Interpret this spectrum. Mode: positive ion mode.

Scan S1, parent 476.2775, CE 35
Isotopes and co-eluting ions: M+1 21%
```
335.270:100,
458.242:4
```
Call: Best ion formula, uncertain: C23H43NO7P+. This scan alone may not settle the call. Confidence 0.75. Observed at 38.0 min.
Fragment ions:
  335.270 C18H40O3P+

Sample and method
Listed for the study as a whole: Jatropha curcas, blank sample
Acquired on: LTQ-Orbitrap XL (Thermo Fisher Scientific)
Run details: tissue: fruit; isolate: KDRI2022_SE15_JC0004; dev stage: stage 4; organism: Jatropha curcas
Study: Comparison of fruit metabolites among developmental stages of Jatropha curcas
